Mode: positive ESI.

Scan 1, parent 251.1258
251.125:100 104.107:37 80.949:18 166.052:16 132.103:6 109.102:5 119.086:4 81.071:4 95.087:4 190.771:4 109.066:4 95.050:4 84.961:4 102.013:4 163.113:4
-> Ion formula C12H20NaO4+; adduct and structure open. Another ion of the same compound would help confirm this. tR 3.7 min.

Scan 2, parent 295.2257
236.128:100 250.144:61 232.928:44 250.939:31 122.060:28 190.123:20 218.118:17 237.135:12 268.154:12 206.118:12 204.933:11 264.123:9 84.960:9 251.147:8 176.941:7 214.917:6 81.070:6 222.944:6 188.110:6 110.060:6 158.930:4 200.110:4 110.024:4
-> Tentative composition C18H31O3+. This scan alone may not settle the call. Much of the strong signal is not assigned to this ion. tR 3.8 min.

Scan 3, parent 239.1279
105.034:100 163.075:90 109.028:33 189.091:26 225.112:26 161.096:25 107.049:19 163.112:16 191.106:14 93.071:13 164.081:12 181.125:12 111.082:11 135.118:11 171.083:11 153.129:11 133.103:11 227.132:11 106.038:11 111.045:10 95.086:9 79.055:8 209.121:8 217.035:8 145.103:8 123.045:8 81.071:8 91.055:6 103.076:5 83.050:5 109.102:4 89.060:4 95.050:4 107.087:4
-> Likely formula C13H18O4 ([M+H]+, ion C13H19O4+). tR 3.7 min.
Peak formulas, by exact mass: 79.055 C6H7+ | 81.071 C6H9+ | 83.050 C5H7O+ | 89.060 C4H9O2+ | 91.055 C7H7+ | 93.071 C7H9+ | 95.050 C6H7O+ | 95.086 C7H11+ | 103.076 C5H11O2+ | 105.034 C7H5O+ | 107.049 C7H7O+ | 107.087 C8H11+ | 109.028 C6H5O2+ | 109.102 C8H13+ | 161.096 C11H13O+ | 163.075 C10H11O2+ | 163.112 C11H15O+ | 189.091 C12H13O2+ | 191.106 C12H15O2+ | 225.112 C12H17O4+
Structure candidates for C13H18O4 [M+H]+, most likely first: 1-(2-hydroxypropoxy)propan-2-yl benzoate, CC(O)COCC(C)OC(=O)c1ccccc1 0.08 | 3-(3-hydroxypropoxy)propyl benzoate, O=C(OCCCOCCCO)c1ccccc1 0.04 | other 0.88

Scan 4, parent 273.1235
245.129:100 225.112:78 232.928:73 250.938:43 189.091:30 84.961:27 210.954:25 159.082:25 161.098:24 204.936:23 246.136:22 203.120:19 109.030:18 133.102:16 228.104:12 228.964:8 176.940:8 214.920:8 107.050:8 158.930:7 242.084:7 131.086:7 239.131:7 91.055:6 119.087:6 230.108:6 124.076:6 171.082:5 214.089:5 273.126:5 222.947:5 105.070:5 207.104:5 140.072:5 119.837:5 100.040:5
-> Mass differences fit CO to 245.129. Low-mass fragments fit 131.086 C10H11+, 124.076 C7H10NO+, 107.050 C7H7O+, 91.055 C7H7+. tR 3.7 min.

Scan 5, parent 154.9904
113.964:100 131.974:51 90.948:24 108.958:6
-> Reads as inorganic or metal-containing ion. tR 3.7 min.

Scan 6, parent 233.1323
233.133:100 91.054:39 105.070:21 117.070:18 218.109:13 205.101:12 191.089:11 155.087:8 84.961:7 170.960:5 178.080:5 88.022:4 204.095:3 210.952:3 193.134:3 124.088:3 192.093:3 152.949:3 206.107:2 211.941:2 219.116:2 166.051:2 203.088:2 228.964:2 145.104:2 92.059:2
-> Ion formula C18H17+; adduct and structure open. This scan alone may not settle the call. tR 3.8 min.
Peak formulas, by exact mass: 91.054 C7H7+ | 105.070 C8H9+ | 117.070 C9H9+ | 205.101 C16H13+ | 218.109 C17H14+• | 219.116 C17H15+ | 233.133 C18H17+ (precursor)

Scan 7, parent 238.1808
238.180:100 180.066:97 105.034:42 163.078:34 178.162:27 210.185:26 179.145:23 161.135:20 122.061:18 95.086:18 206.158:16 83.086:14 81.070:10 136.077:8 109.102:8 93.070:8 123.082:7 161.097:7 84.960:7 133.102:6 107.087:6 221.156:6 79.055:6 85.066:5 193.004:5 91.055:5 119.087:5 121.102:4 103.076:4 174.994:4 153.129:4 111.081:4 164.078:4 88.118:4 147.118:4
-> Tentative composition C14H24NO2+. This scan alone may not settle the call. tR 3.8 min.

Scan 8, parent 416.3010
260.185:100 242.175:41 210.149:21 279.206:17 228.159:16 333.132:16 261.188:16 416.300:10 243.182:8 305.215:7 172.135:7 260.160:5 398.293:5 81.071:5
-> Tentative formulas, best first: C22H42NO6+, score 0.85. If right, neutral C22H41NO6, [M+H]+. Under C22H42NO6+: fragments: 260.185 C13H26NO4+, 242.175 C13H24NO3+, 228.159 C12H22NO3+, 210.149 C12H20NO2+, 81.071 C6H9+. tR 3.7 min.

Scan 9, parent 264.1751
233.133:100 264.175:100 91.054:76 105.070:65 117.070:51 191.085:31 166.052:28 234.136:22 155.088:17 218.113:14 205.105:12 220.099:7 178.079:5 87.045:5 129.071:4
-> Ion formula C19H22N+; adduct and structure open. This scan alone may not settle the call. tR 3.7 min.
Peak formulas, by exact mass: 91.054 C7H7+ | 105.070 C8H9+ | 117.070 C9H9+ | 191.085 C15H11+ | 233.133 C18H17+ | 264.175 C19H22N+ (precursor)

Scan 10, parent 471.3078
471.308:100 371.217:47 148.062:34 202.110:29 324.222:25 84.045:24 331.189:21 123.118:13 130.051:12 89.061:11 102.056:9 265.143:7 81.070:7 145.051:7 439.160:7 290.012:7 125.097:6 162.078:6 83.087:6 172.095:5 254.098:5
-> Tentative composition C24H43N2O7+. This scan alone may not settle the call. tR 3.7 min.
Peak formulas, by exact mass: 81.070 C6H9+ | 84.045 C4H6NO+ | 102.056 C4H8NO2+ | 123.118 C9H15+ | 125.097 C8H13O+ | 130.051 C5H8NO3+ | 148.062 C8H8N2O+• | 162.078 C9H10N2O+• | 202.110 C12H14N2O+• | 265.143 C15H21O4+ | 371.217 C18H31N2O6+ | 471.308 C24H43N2O7+ (precursor)

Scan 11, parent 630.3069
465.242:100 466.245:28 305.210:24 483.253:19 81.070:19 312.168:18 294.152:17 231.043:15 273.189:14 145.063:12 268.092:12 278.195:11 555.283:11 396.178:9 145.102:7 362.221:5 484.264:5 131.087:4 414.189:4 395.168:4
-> Low-mass fragments fit 145.102 C11H13+, 81.070 C6H9+. tR 3.8 min.

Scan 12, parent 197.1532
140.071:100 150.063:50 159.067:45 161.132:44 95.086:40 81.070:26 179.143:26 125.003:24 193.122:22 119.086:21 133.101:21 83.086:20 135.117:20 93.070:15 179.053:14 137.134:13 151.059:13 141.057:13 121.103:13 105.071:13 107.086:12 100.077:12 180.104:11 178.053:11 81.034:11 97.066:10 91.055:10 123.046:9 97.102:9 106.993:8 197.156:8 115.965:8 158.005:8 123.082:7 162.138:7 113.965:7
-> Ion formula C12H21O2+; adduct and structure open. Much of the strong signal is not assigned to this ion. tR 3.8 min.

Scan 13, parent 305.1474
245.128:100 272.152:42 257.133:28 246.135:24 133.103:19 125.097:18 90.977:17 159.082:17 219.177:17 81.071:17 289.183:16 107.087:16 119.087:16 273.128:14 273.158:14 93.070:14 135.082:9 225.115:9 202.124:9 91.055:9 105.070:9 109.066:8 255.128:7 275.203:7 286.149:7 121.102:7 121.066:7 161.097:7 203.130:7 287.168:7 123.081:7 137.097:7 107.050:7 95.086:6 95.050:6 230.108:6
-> Tentative composition C16H21N2O4+. The call may need more than this one scan. tR 3.7 min.

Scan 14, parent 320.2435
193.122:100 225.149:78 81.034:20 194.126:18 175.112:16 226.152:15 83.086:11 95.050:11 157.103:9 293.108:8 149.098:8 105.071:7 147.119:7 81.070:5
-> Tentative composition C16H34NO5+. The call may need more than this one scan. tR 3.8 min.
Peak formulas, by exact mass: 81.034 C5H5O+ | 81.070 C6H9+ | 83.086 C6H11+ | 95.050 C6H7O+ | 105.071 C8H9+ | 175.112 C12H15O+ | 225.149 C13H21O3+

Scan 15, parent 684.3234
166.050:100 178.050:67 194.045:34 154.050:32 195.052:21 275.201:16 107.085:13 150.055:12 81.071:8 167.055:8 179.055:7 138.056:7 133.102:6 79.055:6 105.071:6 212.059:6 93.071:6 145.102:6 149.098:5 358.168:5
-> Low-mass fragments fit 107.085 C8H11+, 105.071 C8H9+, 93.071 C7H9+, 81.071 C6H9+, 79.055 C6H7+. tR 3.8 min.

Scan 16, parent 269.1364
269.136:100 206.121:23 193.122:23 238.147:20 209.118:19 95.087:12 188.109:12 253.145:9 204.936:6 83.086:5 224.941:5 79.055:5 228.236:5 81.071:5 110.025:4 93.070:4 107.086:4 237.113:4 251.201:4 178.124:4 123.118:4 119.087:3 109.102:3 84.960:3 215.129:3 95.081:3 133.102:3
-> Ion formula C12H22NaO5+; adduct and structure open. This scan alone may not settle the call. tR 3.8 min.

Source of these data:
Organism: Zea mays with Bacillus subtilis
Acquired on: Q-Exactive
Preparation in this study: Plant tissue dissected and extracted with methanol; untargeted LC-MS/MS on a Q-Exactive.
Extract: methanol
Treatment: Bacillus subtilis inoculation
Material: corn plant tissue
Project: Corn-Bacillus Interaction V
Repository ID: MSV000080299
